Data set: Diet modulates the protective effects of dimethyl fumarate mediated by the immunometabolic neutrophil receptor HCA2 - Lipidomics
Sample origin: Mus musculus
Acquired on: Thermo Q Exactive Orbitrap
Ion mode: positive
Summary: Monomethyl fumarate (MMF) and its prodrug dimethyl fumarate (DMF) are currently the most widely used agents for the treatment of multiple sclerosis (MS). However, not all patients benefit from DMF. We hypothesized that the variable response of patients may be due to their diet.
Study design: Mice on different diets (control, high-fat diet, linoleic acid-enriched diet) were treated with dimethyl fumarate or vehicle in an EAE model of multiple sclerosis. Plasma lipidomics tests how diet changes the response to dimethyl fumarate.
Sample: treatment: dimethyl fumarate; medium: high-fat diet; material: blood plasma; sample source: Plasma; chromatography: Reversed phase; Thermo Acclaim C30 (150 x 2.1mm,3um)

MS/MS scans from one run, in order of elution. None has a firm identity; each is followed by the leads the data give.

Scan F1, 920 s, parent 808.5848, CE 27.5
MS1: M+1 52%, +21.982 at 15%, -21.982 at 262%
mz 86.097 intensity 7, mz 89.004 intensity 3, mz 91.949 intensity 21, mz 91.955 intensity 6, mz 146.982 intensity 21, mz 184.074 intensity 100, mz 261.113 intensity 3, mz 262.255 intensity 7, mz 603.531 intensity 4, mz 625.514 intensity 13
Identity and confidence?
Best ion formula, uncertain: C44H84NNaO8P+. This ion alone may not settle the call.
Fragment ions: 262.255 C18H32N+; 146.982 C2H5NaO4P+; 86.097 C5H12N+

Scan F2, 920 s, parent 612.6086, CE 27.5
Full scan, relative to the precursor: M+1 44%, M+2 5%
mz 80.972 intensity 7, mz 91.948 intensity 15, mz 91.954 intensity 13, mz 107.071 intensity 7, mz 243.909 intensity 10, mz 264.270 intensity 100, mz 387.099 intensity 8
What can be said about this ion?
Tentatively the lipid Cer 42:2;O2 (C42H81NO3, [M+H-2H2O]+). This ion alone may not settle the call.
Fragment ions: 264.270 C18H34N+

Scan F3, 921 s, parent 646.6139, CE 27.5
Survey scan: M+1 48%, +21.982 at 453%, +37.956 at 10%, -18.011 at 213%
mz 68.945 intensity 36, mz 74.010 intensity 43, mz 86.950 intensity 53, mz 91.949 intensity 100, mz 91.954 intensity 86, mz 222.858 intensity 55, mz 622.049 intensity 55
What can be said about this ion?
Reads as inorganic or metal-containing ion.

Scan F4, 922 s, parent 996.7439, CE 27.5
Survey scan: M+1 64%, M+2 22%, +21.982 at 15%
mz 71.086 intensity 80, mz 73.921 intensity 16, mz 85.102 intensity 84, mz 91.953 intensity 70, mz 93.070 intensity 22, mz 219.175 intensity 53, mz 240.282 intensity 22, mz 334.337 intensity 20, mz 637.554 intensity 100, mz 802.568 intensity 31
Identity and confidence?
Fragments with one fitting formula: 93.070 C7H9+, 85.102 C6H13+, 71.086 C5H11+.

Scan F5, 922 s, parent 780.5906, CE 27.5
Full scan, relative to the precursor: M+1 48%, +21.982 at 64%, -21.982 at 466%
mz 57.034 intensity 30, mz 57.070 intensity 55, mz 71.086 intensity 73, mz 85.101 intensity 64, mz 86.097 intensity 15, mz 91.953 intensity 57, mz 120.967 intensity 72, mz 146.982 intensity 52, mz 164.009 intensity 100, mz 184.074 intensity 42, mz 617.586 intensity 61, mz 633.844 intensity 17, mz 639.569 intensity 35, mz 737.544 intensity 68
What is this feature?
Best ion formula, uncertain: C43H84NNaO7P+. Likely class: Glycerophospholipids.
Fragment ions: 737.544 C41H79NaO7P+ loss of C2H5N; 639.569 C41H76NaO3+; 164.009 C2H8NNaO4P+; 146.982 C2H5NaO4P+; 86.097 C5H12N+; 85.101 C6H13+; 71.086 C5H11+; 57.070 C4H9+; 57.034 C3H5O+

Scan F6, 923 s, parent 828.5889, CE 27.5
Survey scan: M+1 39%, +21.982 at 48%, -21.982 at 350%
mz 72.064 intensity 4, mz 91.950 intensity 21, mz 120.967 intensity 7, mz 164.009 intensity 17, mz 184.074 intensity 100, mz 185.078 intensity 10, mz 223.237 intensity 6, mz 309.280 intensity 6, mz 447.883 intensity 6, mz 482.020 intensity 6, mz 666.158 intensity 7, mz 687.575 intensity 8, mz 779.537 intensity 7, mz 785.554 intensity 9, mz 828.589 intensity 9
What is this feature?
Best ion formula, uncertain: C47H84NNaO7P+. This ion alone may not settle the call.
Fragment ions: 828.589 precursor; 785.554 C45H79NaO7P+ loss of C2H5N; 309.280 C20H37O2+; 164.009 C2H8NNaO4P+

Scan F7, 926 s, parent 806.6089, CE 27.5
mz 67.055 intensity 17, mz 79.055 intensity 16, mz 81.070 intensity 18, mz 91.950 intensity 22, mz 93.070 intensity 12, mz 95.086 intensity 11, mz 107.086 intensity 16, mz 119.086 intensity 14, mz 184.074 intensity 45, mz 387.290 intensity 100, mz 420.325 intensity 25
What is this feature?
Best ion formula, uncertain: C47H85NO7P+. Likely class: Glycerophospholipids. A better scan would help confirm this. The spectrum may be mixed.
Fragment ions: 387.290 C25H39O3+; 184.074 C5H15NO4P+; 119.086 C9H11+; 107.086 C8H11+; 95.086 C7H11+; 93.070 C7H9+; 81.070 C6H9+; 79.055 C6H7+; 67.055 C5H7+

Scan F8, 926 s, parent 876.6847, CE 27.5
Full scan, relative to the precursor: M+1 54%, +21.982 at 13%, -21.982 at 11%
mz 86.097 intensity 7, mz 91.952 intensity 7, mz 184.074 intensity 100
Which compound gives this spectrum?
C52H95NO7P+; most likely C52H94NO7P as [M+H]+. No structure assigned. Likely class: Glycerophospholipids.
Fragment ions: 184.074 C5H15NO4P+; 86.097 C5H12N+

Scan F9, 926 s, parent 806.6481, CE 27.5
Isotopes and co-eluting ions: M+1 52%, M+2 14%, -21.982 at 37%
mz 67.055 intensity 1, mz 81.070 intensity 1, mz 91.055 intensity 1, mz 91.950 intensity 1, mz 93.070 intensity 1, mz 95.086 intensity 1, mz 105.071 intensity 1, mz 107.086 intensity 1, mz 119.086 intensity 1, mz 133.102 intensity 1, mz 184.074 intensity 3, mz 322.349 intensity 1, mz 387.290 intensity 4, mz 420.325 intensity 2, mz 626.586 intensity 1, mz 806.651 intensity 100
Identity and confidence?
Neutral losses: C6H12O6 to 626.586. Fragments with one fitting formula: 133.102 C10H13+, 119.086 C9H11+, 107.086 C8H11+, 105.071 C8H9+, 95.086 C7H11+, 93.070 C7H9+, 91.055 C7H7+, 81.070 C6H9+, 67.055 C5H7+.

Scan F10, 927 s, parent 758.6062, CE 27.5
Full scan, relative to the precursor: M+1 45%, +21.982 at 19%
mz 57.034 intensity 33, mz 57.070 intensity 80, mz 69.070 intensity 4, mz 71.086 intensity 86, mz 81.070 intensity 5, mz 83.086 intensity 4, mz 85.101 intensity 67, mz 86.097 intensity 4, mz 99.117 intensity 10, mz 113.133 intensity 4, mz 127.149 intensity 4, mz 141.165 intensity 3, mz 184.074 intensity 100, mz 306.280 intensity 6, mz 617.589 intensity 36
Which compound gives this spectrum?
Best ion formula, uncertain: C43H85NO7P+. Likely class: Glycerophospholipids. This ion alone may not settle the call.
Fragment ions: 617.589 C41H77O3+; 306.280 C20H36NO+; 184.074 C5H15NO4P+; 113.133 C8H17+; 99.117 C7H15+; 86.097 C5H12N+; 85.101 C6H13+; 81.070 C6H9+; 71.086 C5H11+; 57.070 C4H9+; 57.034 C3H5O+

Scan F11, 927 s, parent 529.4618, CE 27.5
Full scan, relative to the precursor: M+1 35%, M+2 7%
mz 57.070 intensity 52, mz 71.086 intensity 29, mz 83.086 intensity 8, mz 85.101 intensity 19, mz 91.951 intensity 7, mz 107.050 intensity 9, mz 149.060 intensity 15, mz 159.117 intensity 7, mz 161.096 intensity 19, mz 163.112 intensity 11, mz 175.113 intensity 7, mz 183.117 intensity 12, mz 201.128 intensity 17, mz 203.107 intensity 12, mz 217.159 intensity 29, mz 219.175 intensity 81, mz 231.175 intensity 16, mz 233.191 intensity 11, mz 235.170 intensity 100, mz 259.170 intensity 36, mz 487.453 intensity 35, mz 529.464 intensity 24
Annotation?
Best ion formula, uncertain: C35H61O3+.
Fragment ions: 529.464 precursor; 487.453 C33H59O2+ loss of C2H2O; 259.170 C17H23O2+; 235.170 C15H23O2+; 233.191 C16H25O+; 231.175 C16H23O+; 219.175 C15H23O+; 217.159 C15H21O+; 203.107 C13H15O2+; 201.128 C14H17O+; 183.117 C14H15+; 175.113 C12H15O+; 163.112 C11H15O+; 161.096 C11H13O+; 159.117 C12H15+; 149.060 C9H9O2+; 107.050 C7H7O+; 85.101 C6H13+; 83.086 C6H11+; 71.086 C5H11+; 57.070 C4H9+
Structure candidates, most likely first: CCCCCCCCCCCCCCCCCCOC(=O)CC(O)c1cc(C(C)(C)C)c(O)c(C(C)(C)C)c1 as [M+H-H2O]+ (0.30); CCCCCCCCCCCCCCCCCCOC(=O)C=Cc1cc(C(C)(C)C)c(O)c(C(C)(C)C)c1 as [M+H]+ (0.12); other (0.58)

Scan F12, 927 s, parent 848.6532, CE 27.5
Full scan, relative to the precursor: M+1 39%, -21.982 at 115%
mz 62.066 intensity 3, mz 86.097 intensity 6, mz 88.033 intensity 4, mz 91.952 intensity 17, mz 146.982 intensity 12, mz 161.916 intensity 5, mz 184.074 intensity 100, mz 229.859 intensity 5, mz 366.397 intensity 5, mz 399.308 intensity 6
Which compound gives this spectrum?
C50H91NO7P+; most likely C50H90NO7P as [M+H]+. No structure assigned. A better scan would help confirm this.
Fragment ions: 399.308 C30H39+; 184.074 C5H15NO4P+; 86.097 C5H12N+

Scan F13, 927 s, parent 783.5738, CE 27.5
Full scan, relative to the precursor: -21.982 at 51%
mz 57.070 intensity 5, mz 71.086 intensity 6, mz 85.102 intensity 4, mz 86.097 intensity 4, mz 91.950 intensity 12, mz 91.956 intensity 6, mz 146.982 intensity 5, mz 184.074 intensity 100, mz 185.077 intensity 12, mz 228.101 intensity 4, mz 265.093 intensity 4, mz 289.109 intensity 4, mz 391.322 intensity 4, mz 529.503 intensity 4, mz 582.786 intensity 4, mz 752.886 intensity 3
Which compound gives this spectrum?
[M+H]+ of PC 36:4, C44H80NO8P. What was isolated is the M+1 isotope of that ion.

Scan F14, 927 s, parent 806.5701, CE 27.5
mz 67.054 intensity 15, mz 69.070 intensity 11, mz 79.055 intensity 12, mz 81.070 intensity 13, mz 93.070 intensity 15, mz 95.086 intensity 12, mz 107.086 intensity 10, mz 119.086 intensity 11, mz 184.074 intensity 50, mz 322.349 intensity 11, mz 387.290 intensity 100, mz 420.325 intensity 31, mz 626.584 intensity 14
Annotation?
Likely the lipid PC 38:6 (C46H81NO8P, [M]+). The spectrum may be mixed.
Fragment ions: 387.290 C25H39O3+; 322.349 C22H44N+; 184.074 C5H15NO4P+; 119.086 C9H11+; 107.086 C8H11+; 95.086 C7H11+; 93.070 C7H9+; 81.070 C6H9+; 79.055 C6H7+; 69.070 C5H9+; 67.054 C5H7+

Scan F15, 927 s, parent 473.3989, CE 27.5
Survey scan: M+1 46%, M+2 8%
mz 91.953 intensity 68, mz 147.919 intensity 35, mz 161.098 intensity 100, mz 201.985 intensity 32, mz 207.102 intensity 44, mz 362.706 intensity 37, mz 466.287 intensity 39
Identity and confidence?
Ion formula C31H53O3+; adduct and structure open. A better scan would help confirm this. Much of the strong signal is not assigned to this ion.
